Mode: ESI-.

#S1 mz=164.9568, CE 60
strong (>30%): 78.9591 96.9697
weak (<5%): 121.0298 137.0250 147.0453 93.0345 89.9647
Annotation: Reads as inorganic or metal-containing ion. RT 219 s.

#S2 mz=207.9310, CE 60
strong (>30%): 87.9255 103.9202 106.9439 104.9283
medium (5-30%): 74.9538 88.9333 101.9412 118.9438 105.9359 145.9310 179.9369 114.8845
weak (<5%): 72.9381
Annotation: Reads as inorganic or metal-containing ion. RT 187 s.

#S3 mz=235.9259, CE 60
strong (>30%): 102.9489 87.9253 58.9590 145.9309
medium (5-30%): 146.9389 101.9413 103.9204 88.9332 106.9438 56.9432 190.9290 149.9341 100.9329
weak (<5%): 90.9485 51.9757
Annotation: Reads as inorganic or metal-containing ion. RT 192 s.

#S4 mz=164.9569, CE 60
strong (>30%): 78.9591 [O3P-] 96.9697 [H2O4P-]
Annotation: Tentatively dihydroxymethyl dihydrogen phosphate, O=P(O)(O)OC(O)O or a related isomer (CH5O6P, [M+Na-2H]-). Another ion of the same compound would help confirm this. RT 200 s.

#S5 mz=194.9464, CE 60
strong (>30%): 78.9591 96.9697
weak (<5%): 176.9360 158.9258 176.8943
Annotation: Reads as inorganic or metal-containing ion. RT 206 s.

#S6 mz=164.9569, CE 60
strong (>30%): 78.9591 [O3P-] 96.9697 [H2O4P-]
Annotation: Tentatively dihydroxymethyl dihydrogen phosphate, O=P(O)(O)OC(O)O or a related isomer (CH5O6P, [M+Na-2H]-). Another ion of the same compound would help confirm this. RT 210 s.

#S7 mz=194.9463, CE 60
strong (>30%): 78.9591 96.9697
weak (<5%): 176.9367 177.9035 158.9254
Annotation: Reads as inorganic or metal-containing ion. RT 197 s.

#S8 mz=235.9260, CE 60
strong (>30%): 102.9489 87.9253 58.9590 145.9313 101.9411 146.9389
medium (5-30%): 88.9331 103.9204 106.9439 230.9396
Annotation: Reads as inorganic or metal-containing ion. RT 210 s.

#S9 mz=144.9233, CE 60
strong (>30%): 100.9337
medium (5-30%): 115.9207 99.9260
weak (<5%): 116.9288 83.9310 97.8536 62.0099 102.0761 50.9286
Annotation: Reads as inorganic or metal-containing ion. RT 185 s.

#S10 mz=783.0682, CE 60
strong (>30%): 300.9991 275.0201 [C13H7O7-]
medium (5-30%): 229.0144 145.0297 [C9H5O2-] 201.0196 173.0246 257.0092 249.0406 [C12H9O6-] 163.0400 [C9H7O3-] 117.0346 [C8H5O-] 203.0349 [C11H7O4-] 185.0238 283.9968 147.0456 [C9H7O2-]
weak (<5%): 299.9917 175.0403 [C10H7O3-] 157.0298 231.0298 [C12H7O5-]
Annotation: Tentatively O=C1OC2C(O)OC3COC(=O)c4cc(O)c(O)c(O)c4-c4c(cc(O)c(O)c4O)C(=O)OC3C2OC(=O)c2cc(O)c(O)c(O)c2-c2cc1c(O)c(O)c2O or a related isomer (C34H24O22, [M-H]-). Class: Tannins. RT 193 s.
Possible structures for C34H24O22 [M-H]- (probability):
Pedunculagin, O=C1OCC2OC(O)C3OC(=O)c4cc(O)c(O)c(O)c4-c4c(cc(O)c(O)c4O)C(=O)OC3C2OC(=O)c2cc(O)c(O)c(O)c2-c2c1cc(O)c(O)c2O (0.35)
O=C1OCC2OC(O)C3OC(=O)c4cc(O)c(O)c(O)c4-c4c(cc(O)c(O)c4O)C(=O)OC2C3OC(=O)c2cc(O)c(O)c(O)c2-c2c1cc(O)c(O)c2O (0.05)
O=C1OC2C(O)OC3COC(=O)c4cc(O)c(O)c(O)c4-c4c(cc(O)c(O)c4O)C(=O)OC3C2OC(=O)c2cc(O)c(O)c(O)c2-c2cc1c(O)c(O)c2O (0.04)
O=C1OCC2OC3OC(=O)c4cc(O)c(O)c(O)c4-c4c(cc(O)c(O)c4O)C(=O)OC(C3O)C2OC(=O)c2cc(O)c(O)c(O)c2-c2c1cc(O)c(O)c2O (0.03)
other (0.53)

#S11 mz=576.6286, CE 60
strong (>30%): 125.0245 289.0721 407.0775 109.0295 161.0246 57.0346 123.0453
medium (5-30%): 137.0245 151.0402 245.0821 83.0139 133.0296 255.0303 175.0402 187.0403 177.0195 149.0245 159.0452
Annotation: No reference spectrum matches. No confident formula. By mass alone: 125.0245 C6H5O3-, 123.0453 C7H7O2-, 109.0295 C6H5O2-, 83.0139 C4H3O2-, 57.0346 C3H5O-. RT 216 s.

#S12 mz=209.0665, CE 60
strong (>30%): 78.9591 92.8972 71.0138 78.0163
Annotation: Tentative composition C7H13O7-. Some main peaks are unassigned, so the spectrum may be mixed. RT 209 s.

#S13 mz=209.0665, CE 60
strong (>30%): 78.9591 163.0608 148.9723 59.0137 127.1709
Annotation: The ion is C7H13O7-. Some main peaks are unassigned, so the spectrum may be mixed. RT 199 s.

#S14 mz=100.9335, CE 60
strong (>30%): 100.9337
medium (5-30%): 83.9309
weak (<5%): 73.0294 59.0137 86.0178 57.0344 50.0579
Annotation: Reads as inorganic or metal-containing ion. A better scan would help confirm this. RT 198 s.

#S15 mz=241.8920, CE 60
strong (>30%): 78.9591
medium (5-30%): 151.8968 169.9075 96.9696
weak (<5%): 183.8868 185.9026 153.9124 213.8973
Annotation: Reads as inorganic or metal-containing ion. RT 189 s.

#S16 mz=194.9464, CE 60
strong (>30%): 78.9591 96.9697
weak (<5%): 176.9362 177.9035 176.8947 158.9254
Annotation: Reads as inorganic or metal-containing ion. RT 188 s.

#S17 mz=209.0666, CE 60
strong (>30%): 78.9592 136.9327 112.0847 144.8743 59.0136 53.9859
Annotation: The ion is C7H13O7-. A better scan would help confirm this. Some main peaks are unassigned, so the spectrum may be mixed. RT 190 s.

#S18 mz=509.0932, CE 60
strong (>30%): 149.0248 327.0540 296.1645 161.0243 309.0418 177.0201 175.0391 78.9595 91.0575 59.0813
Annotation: Tentative composition C22H21O14-. RT 208 s.

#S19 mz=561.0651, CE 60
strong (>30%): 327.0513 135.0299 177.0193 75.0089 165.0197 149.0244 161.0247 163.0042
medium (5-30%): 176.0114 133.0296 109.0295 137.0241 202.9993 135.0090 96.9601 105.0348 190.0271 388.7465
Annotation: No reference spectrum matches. No confident formula. By mass alone: 137.0241 C7H5O3-, 109.0295 C6H5O2-, 75.0089 C2H3O3-. RT 220 s.

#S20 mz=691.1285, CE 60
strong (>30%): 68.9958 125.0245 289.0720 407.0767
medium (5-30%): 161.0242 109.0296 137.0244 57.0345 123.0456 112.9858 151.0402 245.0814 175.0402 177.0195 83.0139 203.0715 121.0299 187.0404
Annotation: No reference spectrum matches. No confident formula. By mass alone: 125.0245 C6H5O3-, 123.0456 C7H7O2-, 109.0296 C6H5O2-, 83.0139 C4H3O2-, 57.0345 C3H5O-. RT 218 s.

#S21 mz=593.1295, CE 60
strong (>30%): 125.0245 [C6H5O3-] 177.0191 [C9H5O4-] 289.0723 [C15H13O6-] 109.0297 [C6H5O2-] 123.0454 [C7H7O2-] 83.0140 [C4H3O2-] 139.0033 111.0089 [C5H3O3-] 57.0344 [C3H5O-] 149.0241 [C8H5O3-] 546.8932 93.0347 [C6H5O-] 121.0296 [C7H5O2-] 438.9395 548.4390
medium (5-30%): 161.0251 [C9H5O3-] 159.0447 [C10H7O2-] 153.0194 [C7H5O4-]
Annotation: Tentatively Procyanidin, Oc1cc(O)c2c(c1)OC(c1ccc(O)c(O)c1)C(OC1(c3ccc(O)c(O)c3)Oc3cc(O)cc(O)c3C(O)C1O)C2 or a related isomer (C30H26O13, [M-H]-). RT 218 s.
Possible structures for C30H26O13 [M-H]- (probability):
Procyanidin, Oc1cc(O)c2c(c1)OC(c1ccc(O)c(O)c1)C(OC1(c3ccc(O)c(O)c3)Oc3cc(O)cc(O)c3C(O)C1O)C2 (0.43)
Oc1cc(O)c2c(c1)OC(c1ccc(O)c(O)c1)C(OC1(O)C(O)c3c(O)cc(O)cc3OC1c1ccc(O)c(O)c1)C2 (0.07)
other (0.50)

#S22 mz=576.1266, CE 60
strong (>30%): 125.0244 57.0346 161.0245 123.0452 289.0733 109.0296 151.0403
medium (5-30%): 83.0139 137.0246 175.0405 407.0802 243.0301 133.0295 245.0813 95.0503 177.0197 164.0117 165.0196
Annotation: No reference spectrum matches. No confident formula. By mass alone: 125.0244 C6H5O3-, 123.0452 C7H7O2-, 109.0296 C6H5O2-, 95.0503 C6H7O-, 83.0139 C4H3O2-, 57.0346 C3H5O-. RT 215 s.

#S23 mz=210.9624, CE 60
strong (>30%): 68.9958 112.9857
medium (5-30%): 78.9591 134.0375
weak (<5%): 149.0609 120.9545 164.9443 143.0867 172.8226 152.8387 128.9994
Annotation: Reads as inorganic or metal-containing ion. RT 189 s.

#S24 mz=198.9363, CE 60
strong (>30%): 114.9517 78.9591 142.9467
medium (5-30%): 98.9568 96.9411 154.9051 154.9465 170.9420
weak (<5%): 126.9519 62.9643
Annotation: Reads as inorganic or metal-containing ion. RT 186 s.

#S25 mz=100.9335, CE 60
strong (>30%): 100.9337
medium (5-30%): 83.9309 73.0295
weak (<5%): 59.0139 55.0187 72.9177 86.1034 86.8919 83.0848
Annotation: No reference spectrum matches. No confident formula. RT 207 s.

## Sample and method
Source: Quercus ilex
Acquired on: Thermo Q Exactive Orbitrap
Study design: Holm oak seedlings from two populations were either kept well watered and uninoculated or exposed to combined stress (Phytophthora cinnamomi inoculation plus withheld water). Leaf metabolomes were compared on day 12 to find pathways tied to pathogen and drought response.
Preparation in this study: Freeze-dried leaf powder extracted with cold 80% ethanol, sonicated, dried and reconstituted in 50% methanol; UHPLC BEH C18 with water/methanol 0.1% formic acid gradient, Q Exactive Orbitrap, positive and negative modes.
Material: leaf
Method: negative mode
Time: day 12
Treatment: control (watered, not inoculated)
Data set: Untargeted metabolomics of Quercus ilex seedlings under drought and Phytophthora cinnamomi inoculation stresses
